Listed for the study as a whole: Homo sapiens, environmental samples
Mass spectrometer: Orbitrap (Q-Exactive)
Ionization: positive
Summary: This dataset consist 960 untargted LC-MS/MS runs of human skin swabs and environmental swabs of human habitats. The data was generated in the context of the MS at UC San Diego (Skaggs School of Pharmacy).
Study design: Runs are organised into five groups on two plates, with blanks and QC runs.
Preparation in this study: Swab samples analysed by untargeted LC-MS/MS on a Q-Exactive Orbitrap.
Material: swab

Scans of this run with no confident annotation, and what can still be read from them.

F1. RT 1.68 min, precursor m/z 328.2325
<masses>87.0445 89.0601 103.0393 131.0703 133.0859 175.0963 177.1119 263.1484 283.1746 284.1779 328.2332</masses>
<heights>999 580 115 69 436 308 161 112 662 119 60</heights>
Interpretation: C14H34NO7+; most likely C14H30O7 as [M+NH4]+. No structure assigned. Likely class: Organooxygen compounds.
Candidates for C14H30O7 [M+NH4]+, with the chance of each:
CCOCCOCCOCCOCCOCCOCCO: 0.30
2-[2-[2-[2-(2,2-diethoxyethoxy)ethoxy]ethoxy]ethoxy]ethanol, CCOC(COCCOCCOCCOCCO)OCC: 0.03
none of these: 0.67
Assigned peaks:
328.2332: C14H34NO7+ (precursor)
283.1746: C12H27O7+ (loss of C2H7N)
177.1119: C8H17O4+
175.0963: C8H15O4+
131.0703: C6H11O3+
103.0393: C4H7O3+
89.0601: C4H9O2+
87.0445: C4H7O2+

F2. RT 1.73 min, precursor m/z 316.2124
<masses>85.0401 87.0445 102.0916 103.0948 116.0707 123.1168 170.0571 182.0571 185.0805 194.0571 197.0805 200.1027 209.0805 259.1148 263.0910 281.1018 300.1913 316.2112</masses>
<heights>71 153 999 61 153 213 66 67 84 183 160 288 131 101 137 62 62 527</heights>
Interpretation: C16H30NO5+; most likely C16H29NO5 as [M+H]+. No structure assigned.
Candidates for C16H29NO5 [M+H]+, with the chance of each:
COC(=O)CCC(=O)OCCN1C(C)(C)CC(O)CC1(C)C: 0.13
none of these: 0.87
Assigned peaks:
316.2112: C16H30NO5+ (precursor)
185.0805: C9H13O4+
123.1168: C9H15+
116.0707: C5H10NO2+
102.0916: C5H12NO+
87.0445: C4H7O2+

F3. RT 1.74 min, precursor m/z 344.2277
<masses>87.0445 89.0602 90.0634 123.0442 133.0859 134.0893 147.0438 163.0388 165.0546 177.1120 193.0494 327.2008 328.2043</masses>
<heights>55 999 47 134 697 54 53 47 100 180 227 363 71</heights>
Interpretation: [M+NH4]+ of C14H30O8, probably heptaethylene glycol, OCCOCCOCCOCCOCCOCCOCCO.
Candidates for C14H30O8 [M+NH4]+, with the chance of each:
heptaethylene glycol, OCCOCCOCCOCCOCCOCCOCCO: 0.80
none of these: 0.20
Assigned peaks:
327.2008: C14H31O8+ (loss of NH3)
177.1120: C8H17O4+ (piece *CCOCCOCCOCCO)
165.0546: C9H9O3+
147.0438: C9H7O2+
123.0442: C7H7O2+
89.0602: C4H9O2+ (piece *CCOCCO)
87.0445: C4H7O2+

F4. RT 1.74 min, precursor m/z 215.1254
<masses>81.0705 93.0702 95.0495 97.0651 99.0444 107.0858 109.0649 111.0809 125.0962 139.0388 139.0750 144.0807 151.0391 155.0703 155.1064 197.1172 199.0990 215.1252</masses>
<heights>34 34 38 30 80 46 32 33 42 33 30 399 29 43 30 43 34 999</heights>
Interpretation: Composition C7H15N6O2+; not identified further. May be an in-source fragment.

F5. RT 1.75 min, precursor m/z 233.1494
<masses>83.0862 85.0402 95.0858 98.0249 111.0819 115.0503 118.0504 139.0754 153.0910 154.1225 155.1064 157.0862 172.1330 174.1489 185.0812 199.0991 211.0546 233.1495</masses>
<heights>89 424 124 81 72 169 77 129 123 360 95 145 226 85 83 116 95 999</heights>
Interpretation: C10H21N2O4+; most likely C10H20N2O4 as [M+H]+. No structure assigned.
Assigned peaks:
233.1495: C10H21N2O4+ (precursor)
174.1489: C9H20NO2+ (loss of CHNO2)
172.1330: C9H18NO2+ (loss of CH3NO2)
157.0862: C8H13O3+ (loss of C2H8N2O)
155.1064: C9H15O2+ (loss of CH6N2O2)
154.1225: C9H16NO+ (loss of CH5NO3)
153.0910: C9H13O2+ (loss of CH8N2O2)
139.0754: C8H11O2+ (loss of C2H10N2O2)
118.0504: C4H8NO3+
115.0503: C4H7N2O2+
95.0858: C7H11+
85.0402: C3H5N2O+
83.0862: C6H11+

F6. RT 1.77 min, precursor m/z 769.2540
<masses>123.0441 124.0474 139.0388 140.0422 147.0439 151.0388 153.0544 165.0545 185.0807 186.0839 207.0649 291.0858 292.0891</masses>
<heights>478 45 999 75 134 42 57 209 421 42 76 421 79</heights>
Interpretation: Ion formula probably C35H45O19+.
Assigned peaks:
291.0858: C15H15O6+
207.0649: C11H11O4+
185.0807: C9H13O4+
165.0545: C9H9O3+
153.0544: C8H9O3+
151.0388: C8H7O3+
147.0439: C9H7O2+
139.0388: C7H7O3+
123.0441: C7H7O2+

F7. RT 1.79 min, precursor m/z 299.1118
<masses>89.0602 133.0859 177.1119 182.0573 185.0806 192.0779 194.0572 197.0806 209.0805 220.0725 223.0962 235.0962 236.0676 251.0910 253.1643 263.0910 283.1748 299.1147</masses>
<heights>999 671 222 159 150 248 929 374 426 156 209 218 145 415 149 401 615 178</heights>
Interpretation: C14H19O7+; most likely C14H18O7 as [M+H]+. No structure assigned.
Assigned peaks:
299.1147: C14H19O7+ (precursor)
263.0910: C14H15O5+ (loss of 2 H2O)
251.0910: C13H15O5+ (loss of CH4O2)
236.0676: C12H12O5+•
235.0962: C13H15O4+ (loss of CH2O2 + H2O)
223.0962: C12H15O4+ (loss of C2H4O3)
220.0725: C12H12O4+•
209.0805: C11H13O4+ (loss of C3H6O3)
197.0806: C10H13O4+
194.0572: C10H10O4+•
192.0779: C11H12O3+•
185.0806: C9H13O4+
182.0573: C9H10O4+•
89.0602: C4H9O2+

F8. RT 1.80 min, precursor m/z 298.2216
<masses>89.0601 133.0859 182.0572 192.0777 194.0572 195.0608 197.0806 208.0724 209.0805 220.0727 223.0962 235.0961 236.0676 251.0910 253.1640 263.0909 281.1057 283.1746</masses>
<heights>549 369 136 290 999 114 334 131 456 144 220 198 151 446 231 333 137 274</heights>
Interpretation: Composition C13H32NO6+; not identified further. This scan alone may not settle the call. Much of the strong signal is not assigned to this ion.
